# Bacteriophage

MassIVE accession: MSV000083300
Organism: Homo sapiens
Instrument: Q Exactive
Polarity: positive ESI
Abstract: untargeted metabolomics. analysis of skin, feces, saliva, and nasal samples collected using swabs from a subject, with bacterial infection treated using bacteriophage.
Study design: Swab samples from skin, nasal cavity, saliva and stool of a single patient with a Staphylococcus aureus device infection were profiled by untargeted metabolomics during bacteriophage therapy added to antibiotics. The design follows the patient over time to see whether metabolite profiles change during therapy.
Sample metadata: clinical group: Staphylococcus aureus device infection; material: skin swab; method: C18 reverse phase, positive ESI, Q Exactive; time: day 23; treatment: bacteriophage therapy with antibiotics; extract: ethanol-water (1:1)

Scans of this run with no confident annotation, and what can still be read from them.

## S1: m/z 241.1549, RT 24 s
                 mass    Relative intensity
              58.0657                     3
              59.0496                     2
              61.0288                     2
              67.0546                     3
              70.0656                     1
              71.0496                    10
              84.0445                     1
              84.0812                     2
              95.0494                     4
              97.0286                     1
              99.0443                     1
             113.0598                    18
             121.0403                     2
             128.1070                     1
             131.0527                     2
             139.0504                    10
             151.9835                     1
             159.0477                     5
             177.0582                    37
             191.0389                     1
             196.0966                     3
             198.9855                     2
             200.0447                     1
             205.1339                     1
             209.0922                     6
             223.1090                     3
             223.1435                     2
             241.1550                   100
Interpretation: Best ion formula, uncertain: C12H21N2O3+. Another ion of the same compound would help confirm this.

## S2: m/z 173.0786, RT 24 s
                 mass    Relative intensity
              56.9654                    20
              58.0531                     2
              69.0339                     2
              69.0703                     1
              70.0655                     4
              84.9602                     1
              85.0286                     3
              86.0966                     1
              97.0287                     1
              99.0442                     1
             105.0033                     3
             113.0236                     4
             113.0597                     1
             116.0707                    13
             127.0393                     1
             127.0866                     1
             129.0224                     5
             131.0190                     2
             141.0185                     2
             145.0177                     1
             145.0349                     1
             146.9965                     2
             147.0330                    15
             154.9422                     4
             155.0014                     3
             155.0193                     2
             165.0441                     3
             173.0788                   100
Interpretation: By mass alone: 127.0866 C6H11N2O+, 127.0393 C6H7O3+, 116.0707 C5H10NO2+, 113.0236 C5H5O3+, 99.0442 C5H7O2+, 97.0287 C5H5O2+, 70.0655 C4H8N+. Possible markers: 70.0655 (proline immonium).

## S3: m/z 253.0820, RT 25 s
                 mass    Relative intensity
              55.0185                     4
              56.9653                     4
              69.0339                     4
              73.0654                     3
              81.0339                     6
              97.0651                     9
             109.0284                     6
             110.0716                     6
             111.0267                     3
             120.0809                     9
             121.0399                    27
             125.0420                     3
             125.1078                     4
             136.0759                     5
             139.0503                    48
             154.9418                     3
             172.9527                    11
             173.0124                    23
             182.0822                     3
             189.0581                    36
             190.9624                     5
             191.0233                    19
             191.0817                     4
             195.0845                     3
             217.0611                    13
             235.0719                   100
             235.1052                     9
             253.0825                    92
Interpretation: Best ion formula, uncertain: C11H13N2O5+.
Peak assignments: 253.0825 = precursor | 235.0719 = C11H11N2O4+ | 217.0611 = C11H9N2O3+ | 191.0817 = C10H11N2O2+ | 139.0503 = C6H7N2O2+ | 136.0759 = C8H10NO+ | 121.0399 = C6H5N2O+ | 120.0809 = C8H10N+ | 109.0284 = C6H5O2+ | 97.0651 = C6H9O+ | 81.0339 = C5H5O+

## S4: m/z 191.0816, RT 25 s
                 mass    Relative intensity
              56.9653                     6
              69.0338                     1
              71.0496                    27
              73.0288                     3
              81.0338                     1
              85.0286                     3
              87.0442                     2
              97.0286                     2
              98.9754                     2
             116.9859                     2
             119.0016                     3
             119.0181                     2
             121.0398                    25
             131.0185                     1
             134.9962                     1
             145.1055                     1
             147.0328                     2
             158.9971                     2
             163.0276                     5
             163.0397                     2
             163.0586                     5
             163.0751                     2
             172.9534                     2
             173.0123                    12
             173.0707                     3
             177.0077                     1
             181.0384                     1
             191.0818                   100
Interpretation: Best ion formula, uncertain: C10H11N2O2+.
Peak assignments: 191.0818 = precursor | 173.0707 = C10H9N2O+ | 121.0398 = C6H5N2O+ | 97.0286 = C5H5O2+ | 87.0442 = C4H7O2+ | 85.0286 = C4H5O2+ | 81.0338 = C5H5O+ | 73.0288 = C3H5O2+ | 71.0496 = C4H7O+ | 69.0338 = C4H5O+

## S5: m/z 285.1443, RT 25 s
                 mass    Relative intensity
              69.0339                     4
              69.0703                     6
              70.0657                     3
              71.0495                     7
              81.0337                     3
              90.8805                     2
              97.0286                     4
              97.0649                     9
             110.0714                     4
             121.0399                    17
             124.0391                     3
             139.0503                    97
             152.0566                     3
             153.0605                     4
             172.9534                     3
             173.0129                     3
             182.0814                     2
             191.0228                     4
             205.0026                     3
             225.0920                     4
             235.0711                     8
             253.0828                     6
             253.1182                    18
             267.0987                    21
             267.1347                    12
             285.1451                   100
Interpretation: Likely Palythene, CC=CNC1=C(OC)C(=NCC(=O)O)CC(O)(CO)C1 (C13H20N2O5, [M+H]+). Likely class: Carboxylic acids and derivatives. A better scan would help confirm this.
Ranked candidates for C13H20N2O5 [M+H]+: Palythene, CC=CNC1=C(OC)C(=NCC(=O)O)CC(O)(CO)C1, p=84% | not listed, p=16%
Peak assignments: 285.1451 = precursor | 267.1347 = C13H19N2O4+ | 253.1182 = C12H17N2O4+ | 139.0503 = C6H7N2O2+ | 121.0399 = C6H5N2O+ | 97.0649 = C6H9O+ | 97.0286 = C5H5O2+ | 71.0495 = C4H7O+ | 69.0703 = C5H9+

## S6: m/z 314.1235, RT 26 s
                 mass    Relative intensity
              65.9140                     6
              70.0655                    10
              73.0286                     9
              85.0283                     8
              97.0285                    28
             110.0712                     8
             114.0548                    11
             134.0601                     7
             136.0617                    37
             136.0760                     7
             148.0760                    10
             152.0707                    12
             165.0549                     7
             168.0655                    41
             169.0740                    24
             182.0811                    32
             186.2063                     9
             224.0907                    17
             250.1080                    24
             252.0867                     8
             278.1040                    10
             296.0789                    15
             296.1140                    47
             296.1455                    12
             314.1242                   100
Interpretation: Best ion formula, uncertain: C14H20NO7+. This spectrum alone may not be enough to confirm it.
Peak assignments: 314.1242 = precursor | 296.1140 = C14H18NO6+ | 252.0867 = C12H14NO5+ | 250.1080 = C13H16NO4+ | 182.0811 = C9H12NO3+ | 169.0740 = C8H11NO3+• | 168.0655 = C8H10NO3+ | 165.0549 = C9H9O3+ | 152.0707 = C8H10NO2+ | 148.0760 = C9H10NO+ | 136.0760 = C8H10NO+ | 134.0601 = C8H8NO+ | 114.0548 = C5H8NO2+ | 97.0285 = C5H5O2+ | 85.0283 = C4H5O2+ | 73.0286 = C3H5O2+ | 70.0655 = C4H8N+

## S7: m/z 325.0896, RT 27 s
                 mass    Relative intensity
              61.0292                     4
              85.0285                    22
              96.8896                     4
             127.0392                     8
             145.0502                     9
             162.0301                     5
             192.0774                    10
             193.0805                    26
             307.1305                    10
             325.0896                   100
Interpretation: Best ion formula, uncertain: C13H18NaO8+. Another ion of the same compound would help confirm this.
Peak assignments: 325.0896 = precursor | 192.0774 = C11H12O3+• | 145.0502 = C6H9O4+ | 127.0392 = C6H7O3+ | 85.0285 = C4H5O2+ | 61.0292 = C2H5O2+

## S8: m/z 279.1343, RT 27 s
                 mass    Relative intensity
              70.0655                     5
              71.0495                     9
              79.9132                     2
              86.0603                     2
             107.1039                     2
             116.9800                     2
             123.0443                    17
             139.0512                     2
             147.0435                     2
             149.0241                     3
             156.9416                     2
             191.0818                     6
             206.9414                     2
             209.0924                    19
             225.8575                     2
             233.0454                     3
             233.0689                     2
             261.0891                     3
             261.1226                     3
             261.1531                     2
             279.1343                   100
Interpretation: Likely tyrosyl-proline, NC(Cc1ccc(O)cc1)C(=O)N1CCCC1C(=O)O or a close isomer (C14H18N2O4, [M+H]+). A better scan would help confirm this.
Ranked candidates for C14H18N2O4 [M+H]+: tyrosyl-proline, NC(Cc1ccc(O)cc1)C(=O)N1CCCC1C(=O)O, p=45% | not listed, p=55%
Peak assignments: 279.1343 = precursor | 233.0689 = C12H11NO4+• | 209.0924 = C10H13N2O3+ | 191.0818 = C10H11N2O2+ | 149.0241 = C8H5O3+ | 147.0435 = C9H7O2+ | 139.0512 = C6H7N2O2+ | 123.0443 = C7H7O2+ | 86.0603 = C4H8NO+ | 71.0495 = C4H7O+ | 70.0655 = C4H8N+

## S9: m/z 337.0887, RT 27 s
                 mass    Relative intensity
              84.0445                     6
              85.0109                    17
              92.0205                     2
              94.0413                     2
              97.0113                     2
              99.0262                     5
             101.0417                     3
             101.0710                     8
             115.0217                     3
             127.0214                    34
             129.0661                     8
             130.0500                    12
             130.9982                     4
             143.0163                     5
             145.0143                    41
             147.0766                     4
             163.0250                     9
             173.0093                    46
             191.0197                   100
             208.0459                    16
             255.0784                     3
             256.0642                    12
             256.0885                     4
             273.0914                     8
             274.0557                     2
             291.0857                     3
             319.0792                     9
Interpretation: C12H21N2O5S2+; most likely C12H20N2O5S2 as [M+H]+. No structure assigned.
Peak assignments: 319.0792 = C12H19N2O4S2+ | 273.0914 = C11H17N2O4S+ | 256.0642 = C11H14NO4S+ | 208.0459 = C7H14NO2S2+ | 191.0197 = C7H11O2S2+ | 173.0093 = C7H9OS2+ | 163.0250 = C6H11OS2+ | 143.0163 = C6H7O2S+ | 130.0500 = C5H8NO3+ | 129.0661 = C5H9N2O2+ | 127.0214 = C6H7OS+ | 101.0710 = C4H9N2O+ | 99.0262 = C5H7S+ | 85.0109 = C4H5S+ | 84.0445 = C4H6NO+

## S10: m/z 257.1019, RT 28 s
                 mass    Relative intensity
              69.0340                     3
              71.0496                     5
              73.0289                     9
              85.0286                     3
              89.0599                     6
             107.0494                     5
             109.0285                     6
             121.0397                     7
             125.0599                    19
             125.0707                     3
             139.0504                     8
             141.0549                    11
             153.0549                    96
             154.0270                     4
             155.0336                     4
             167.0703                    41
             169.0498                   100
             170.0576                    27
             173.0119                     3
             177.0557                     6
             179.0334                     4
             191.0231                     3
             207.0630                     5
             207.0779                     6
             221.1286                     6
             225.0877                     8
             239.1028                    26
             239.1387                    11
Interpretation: Best ion formula, uncertain: C12H17O6+.
Peak assignments: 177.0557 = C10H9O3+ | 170.0576 = C8H10O4+• | 169.0498 = C8H9O4+ | 167.0703 = C9H11O3+ | 153.0549 = C8H9O3+ | 141.0549 = C7H9O3+ | 125.0599 = C7H9O2+ | 109.0285 = C6H5O2+ | 107.0494 = C7H7O+ | 89.0599 = C4H9O2+ | 73.0289 = C3H5O2+ | 71.0496 = C4H7O+

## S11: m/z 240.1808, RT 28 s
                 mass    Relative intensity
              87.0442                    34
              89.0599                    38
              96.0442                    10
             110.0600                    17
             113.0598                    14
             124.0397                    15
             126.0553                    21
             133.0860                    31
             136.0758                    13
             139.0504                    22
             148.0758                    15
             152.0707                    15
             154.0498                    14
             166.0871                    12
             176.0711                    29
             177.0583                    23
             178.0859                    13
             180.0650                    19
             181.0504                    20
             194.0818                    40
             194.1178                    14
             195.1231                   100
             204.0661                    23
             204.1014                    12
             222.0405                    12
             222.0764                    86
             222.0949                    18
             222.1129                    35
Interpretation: Composition C10H26NO5+; not identified further. A better scan would help confirm this.

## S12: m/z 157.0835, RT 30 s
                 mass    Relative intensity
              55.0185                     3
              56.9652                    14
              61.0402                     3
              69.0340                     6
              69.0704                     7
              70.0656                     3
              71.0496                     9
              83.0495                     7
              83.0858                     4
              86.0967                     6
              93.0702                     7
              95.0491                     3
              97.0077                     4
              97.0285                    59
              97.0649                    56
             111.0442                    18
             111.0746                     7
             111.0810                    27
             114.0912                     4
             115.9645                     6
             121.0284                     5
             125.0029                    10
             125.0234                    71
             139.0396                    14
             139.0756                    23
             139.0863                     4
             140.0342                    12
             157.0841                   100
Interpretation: By mass alone: 111.0442 C6H7O2+, 97.0285 C5H5O2+, 83.0495 C5H7O+.

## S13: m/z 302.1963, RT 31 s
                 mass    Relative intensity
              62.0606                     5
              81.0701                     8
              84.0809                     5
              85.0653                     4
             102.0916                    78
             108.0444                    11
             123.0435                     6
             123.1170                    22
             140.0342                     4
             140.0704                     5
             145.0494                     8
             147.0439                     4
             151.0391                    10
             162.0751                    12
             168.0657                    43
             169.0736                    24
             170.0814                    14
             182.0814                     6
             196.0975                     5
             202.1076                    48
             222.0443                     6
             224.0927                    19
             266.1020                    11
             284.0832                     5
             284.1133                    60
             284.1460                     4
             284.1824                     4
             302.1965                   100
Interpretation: C15H28NO5+; most likely C15H27NO5 as [M+H]+. No structure assigned. A better scan would help confirm this.
Ranked candidates for C15H27NO5 [M+H]+: CC1(C)CC(O)CC(C)(C)N1CCOC(=O)CCC(=O)O, p=30% | CC1(C)CC(OC(=O)CCC(=O)O)CC(C)(C)N1CCO, p=27% | not listed, p=43%
Peak assignments: 302.1965 = precursor | 202.1076 = C9H16NO4+ | 170.0814 = C8H12NO3+ | 169.0736 = C8H11NO3+• | 151.0391 = C8H7O3+ | 147.0439 = C9H7O2+ | 145.0494 = C6H9O4+ | 140.0704 = C7H10NO2+ | 140.0342 = C6H6NO3+ | 123.1170 = C9H15+ | 123.0435 = C7H7O2+ | 108.0444 = C6H6NO+ | 102.0916 = C5H12NO+ | 85.0653 = C5H9O+ | 84.0809 = C5H10N+ | 81.0701 = C6H9+ | 62.0606 = C2H8NO+

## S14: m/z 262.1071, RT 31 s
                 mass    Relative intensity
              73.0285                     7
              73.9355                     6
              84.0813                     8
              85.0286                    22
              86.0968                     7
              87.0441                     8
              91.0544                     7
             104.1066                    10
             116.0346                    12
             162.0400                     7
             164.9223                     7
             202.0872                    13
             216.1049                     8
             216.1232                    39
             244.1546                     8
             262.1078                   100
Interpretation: Best ion formula, uncertain: C14H16NO4+. A better scan would help confirm this.

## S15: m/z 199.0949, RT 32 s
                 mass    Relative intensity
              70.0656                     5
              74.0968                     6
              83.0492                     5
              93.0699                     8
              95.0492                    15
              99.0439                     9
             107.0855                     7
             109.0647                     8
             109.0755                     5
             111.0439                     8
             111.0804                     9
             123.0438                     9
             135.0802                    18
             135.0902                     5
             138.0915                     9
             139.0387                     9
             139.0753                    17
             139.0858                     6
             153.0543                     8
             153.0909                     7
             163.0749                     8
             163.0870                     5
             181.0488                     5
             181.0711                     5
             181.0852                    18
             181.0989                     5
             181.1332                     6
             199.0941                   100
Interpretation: Neutral losses: H2O to 181.0852, 2 H2O to 163.0749. By mass alone: 139.0387 C7H7O3+, 138.0915 C8H12NO+, 135.0802 C9H11O+, 123.0438 C7H7O2+, 111.0804 C7H11O+, 111.0439 C6H7O2+, 109.0647 C7H9O+, 107.0855 C8H11+, 99.0439 C5H7O2+, 95.0492 C6H7O+, 93.0699 C7H9+, 83.0492 C5H7O+, 70.0656 C4H8N+. Possible markers: 70.0656 (proline immonium).

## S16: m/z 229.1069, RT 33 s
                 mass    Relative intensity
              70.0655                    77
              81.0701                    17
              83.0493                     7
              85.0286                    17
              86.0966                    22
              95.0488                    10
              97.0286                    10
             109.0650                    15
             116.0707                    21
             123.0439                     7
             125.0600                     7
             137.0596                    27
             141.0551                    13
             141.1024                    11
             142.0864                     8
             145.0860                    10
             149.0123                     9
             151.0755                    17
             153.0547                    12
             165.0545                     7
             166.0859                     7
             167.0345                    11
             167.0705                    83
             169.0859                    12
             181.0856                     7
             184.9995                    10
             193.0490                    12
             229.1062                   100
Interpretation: Neutral losses: C2H4O2 to 169.0859. By mass alone: 153.0547 C8H9O3+, 145.0860 C7H13O3+, 141.0551 C7H9O3+, 125.0600 C7H9O2+, 123.0439 C7H7O2+, 109.0650 C7H9O+, 97.0286 C5H5O2+, 95.0488 C6H7O+, 86.0966 C5H12N+, 85.0286 C4H5O2+, 83.0493 C5H7O+, 81.0701 C6H9+, 70.0655 C4H8N+. Possible markers: 86.0966 (leucine or isoleucine immonium), 70.0655 (proline immonium).

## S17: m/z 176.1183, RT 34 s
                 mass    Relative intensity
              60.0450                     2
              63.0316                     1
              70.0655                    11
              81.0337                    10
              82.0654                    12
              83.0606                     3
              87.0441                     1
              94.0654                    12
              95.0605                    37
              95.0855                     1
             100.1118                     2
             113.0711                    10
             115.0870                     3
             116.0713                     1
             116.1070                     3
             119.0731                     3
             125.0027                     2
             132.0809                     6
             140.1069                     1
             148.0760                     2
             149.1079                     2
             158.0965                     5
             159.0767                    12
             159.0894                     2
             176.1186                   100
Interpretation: C10H14N3+; most likely C10H13N3 as [M+H]+. No structure assigned.
Peak assignments: 176.1186 = precursor | 149.1079 = C9H13N2+ | 132.0809 = C9H10N+ | 95.0605 = C5H7N2+ | 94.0654 = C6H8N+ | 83.0606 = C4H7N2+ | 82.0654 = C5H8N+ | 70.0655 = C4H8N+

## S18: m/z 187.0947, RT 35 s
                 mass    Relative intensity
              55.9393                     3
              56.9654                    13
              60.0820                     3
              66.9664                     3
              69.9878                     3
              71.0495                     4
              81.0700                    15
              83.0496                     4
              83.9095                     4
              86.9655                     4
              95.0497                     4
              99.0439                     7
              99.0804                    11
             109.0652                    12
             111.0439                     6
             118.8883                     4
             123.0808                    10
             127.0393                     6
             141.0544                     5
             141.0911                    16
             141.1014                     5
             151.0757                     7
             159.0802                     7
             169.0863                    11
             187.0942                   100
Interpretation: By mass alone: 141.0911 C8H13O2+, 141.0544 C7H9O3+, 127.0393 C6H7O3+, 111.0439 C6H7O2+, 99.0804 C6H11O+, 99.0439 C5H7O2+, 81.0700 C6H9+.

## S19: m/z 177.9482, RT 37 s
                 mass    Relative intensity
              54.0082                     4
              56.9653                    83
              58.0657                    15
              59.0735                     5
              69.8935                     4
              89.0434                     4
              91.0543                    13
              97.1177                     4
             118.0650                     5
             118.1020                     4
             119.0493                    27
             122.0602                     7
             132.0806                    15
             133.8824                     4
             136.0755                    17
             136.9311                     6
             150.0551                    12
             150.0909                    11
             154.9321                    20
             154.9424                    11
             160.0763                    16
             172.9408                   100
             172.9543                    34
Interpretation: Likely inorganic or metal-containing ion.
